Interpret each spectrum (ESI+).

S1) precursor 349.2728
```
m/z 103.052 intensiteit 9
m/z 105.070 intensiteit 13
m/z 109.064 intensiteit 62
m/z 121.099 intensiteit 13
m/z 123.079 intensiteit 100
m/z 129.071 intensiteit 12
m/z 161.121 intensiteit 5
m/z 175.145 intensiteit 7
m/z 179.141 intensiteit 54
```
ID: Tentative composition C22H37O3+. Estimated probability 0.74. Retention 16.7 min.
Possible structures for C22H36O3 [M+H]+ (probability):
  12,15-Epoxy-13,14-dimethyleicosa-10,12,14-trienoic acid, CCCCCc1oc(C=CCCCCCCCCC(=O)O)c(C)c1C: 0.28
  C=CCC1(C(C)C)CCC(C)(C(O)CC(=O)C(C)=CCCC(=C)C)O1: 0.03
  not listed: 0.69
Fragment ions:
  105.070: C8H9+
  109.064: C7H9O+
  123.079: C8H11O+
  179.141: C12H19O+

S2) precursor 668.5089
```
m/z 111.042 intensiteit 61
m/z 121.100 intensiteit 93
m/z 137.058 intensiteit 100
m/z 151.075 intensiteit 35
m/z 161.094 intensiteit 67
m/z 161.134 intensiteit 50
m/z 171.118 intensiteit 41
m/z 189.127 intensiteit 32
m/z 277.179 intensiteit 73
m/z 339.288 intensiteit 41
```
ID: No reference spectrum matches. Formula: undetermined. Retention 16.6 min.

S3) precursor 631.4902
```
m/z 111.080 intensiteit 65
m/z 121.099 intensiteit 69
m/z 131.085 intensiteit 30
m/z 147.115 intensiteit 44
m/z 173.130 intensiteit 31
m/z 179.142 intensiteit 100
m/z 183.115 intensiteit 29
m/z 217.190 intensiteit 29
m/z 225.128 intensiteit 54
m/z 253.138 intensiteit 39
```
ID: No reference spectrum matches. Formula candidates: C34H67N2O8+ (91% of fragment height). By mass alone: 131.085 C10H11+. Retention 16.6 min.

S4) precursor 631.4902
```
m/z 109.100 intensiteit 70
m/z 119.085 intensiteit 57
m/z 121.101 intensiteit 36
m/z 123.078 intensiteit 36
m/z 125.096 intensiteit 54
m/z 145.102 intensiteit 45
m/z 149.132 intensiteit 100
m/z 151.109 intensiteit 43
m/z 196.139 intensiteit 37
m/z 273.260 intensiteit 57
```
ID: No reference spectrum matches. Formula: undetermined. By mass alone: 149.132 C11H17+, 145.102 C11H13+. Retention 16.7 min.

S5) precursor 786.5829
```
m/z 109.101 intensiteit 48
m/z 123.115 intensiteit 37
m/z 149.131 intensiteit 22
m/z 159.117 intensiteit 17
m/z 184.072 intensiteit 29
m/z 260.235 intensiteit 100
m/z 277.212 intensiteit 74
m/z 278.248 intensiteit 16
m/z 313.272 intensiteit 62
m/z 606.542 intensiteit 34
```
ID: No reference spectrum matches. Formula: undetermined. By mass alone: 159.117 C12H15+, 109.101 C8H13+. Retention 17.2 min.

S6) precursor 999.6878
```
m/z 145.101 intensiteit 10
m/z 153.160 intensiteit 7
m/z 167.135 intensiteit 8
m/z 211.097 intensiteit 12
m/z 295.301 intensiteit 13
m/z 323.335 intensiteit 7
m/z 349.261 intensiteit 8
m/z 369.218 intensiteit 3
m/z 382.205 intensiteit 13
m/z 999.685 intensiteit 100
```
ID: Tentative composition C57H100KO11+. Retention 18.5 min.
Fragment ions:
  145.101: C11H13+
  211.097: C11H15O4+
  295.301: C20H39O+
  999.685: C57H100KO11+ precursor

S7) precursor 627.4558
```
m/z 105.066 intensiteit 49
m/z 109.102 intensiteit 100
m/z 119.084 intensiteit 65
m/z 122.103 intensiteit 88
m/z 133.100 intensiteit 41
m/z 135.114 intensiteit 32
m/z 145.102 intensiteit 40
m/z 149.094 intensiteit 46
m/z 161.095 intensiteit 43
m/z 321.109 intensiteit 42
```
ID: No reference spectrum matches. Formula: undetermined. By mass alone: 145.102 C11H13+, 109.102 C8H13+. Retention 16.6 min.

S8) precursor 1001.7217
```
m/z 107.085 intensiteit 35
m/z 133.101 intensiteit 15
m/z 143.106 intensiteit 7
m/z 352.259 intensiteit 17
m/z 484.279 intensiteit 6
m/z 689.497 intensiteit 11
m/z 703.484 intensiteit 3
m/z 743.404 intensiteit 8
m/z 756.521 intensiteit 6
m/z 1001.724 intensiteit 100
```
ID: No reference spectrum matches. Formula: undetermined. By mass alone: 107.085 C8H11+. Retention 18.0 min.

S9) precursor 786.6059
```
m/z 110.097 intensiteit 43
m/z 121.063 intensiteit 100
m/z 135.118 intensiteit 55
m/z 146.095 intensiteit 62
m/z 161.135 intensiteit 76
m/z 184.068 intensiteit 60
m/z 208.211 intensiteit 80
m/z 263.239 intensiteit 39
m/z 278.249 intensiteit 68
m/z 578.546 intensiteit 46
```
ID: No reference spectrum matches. Formula: undetermined. By mass alone: 110.097 C7H12N+. Retention 18.1 min.

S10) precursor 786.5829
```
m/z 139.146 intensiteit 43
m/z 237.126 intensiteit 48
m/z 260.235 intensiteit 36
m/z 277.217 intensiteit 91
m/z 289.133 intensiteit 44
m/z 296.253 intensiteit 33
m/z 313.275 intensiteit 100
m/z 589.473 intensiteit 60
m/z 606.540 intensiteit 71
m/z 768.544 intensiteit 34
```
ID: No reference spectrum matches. Formula: undetermined. By mass alone: 139.146 C10H19+. Retention 17.2 min.

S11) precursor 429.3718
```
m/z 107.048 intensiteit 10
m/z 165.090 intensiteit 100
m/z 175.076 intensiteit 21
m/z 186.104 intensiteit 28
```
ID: Tentative composition C29H49O2+. Estimated probability 0.81. Retention 18.3 min.
Fragment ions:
  107.048: C7H7O+
  165.090: C10H13O2+
  175.076: C11H11O2+

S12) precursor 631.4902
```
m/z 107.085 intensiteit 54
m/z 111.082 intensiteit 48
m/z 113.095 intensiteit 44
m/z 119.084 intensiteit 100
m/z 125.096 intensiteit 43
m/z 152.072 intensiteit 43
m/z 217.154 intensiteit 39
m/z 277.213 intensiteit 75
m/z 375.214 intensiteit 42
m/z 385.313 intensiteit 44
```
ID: Tentative composition C39H67O6+. Estimated probability 0.54. Retention 16.7 min.
Fragment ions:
  107.085: C8H11+
  113.095: C7H13O+
  119.084: C9H11+
  125.096: C8H13O+
  277.213: C18H29O2+
  375.214: C22H31O5+

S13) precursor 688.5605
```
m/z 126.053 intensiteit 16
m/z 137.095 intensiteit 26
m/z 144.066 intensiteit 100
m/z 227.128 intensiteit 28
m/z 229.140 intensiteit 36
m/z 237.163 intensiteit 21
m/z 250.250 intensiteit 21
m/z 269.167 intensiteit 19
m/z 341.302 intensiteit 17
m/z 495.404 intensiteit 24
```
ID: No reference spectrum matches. Formula: undetermined. Retention 16.9 min.

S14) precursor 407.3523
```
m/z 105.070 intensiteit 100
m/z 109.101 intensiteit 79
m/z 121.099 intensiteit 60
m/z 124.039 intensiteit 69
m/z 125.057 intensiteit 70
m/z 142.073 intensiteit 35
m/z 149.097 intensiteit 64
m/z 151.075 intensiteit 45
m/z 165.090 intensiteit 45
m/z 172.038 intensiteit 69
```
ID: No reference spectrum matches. Formula: undetermined. By mass alone: 109.101 C8H13+, 105.070 C8H9+. Retention 16.5 min.

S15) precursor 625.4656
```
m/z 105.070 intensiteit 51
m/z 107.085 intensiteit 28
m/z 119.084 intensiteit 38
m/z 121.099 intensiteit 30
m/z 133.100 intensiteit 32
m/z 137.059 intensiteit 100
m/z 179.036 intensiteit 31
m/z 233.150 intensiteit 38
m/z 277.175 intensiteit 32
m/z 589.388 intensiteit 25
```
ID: Tentative composition C36H65O8+. Another ion of the same compound would help confirm this. Estimated probability 0.69. Retention 16.5 min.
Fragment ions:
  105.070: C8H9+
  107.085: C8H11+
  119.084: C9H11+
  137.059: C8H9O2+

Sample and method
Source: Oldenlandia diffusa
Instrument: 6545 Q-TOF LC/MS
Preparation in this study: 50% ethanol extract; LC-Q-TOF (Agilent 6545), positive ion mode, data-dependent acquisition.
Extract: 50% ethanol
Material: herbal medicine (traditional Chinese medicine) extract
Title: TCM BHSSC 50% EtOH extract Positive ion data
Keywords: TCM, 50% EtOH extract
Repository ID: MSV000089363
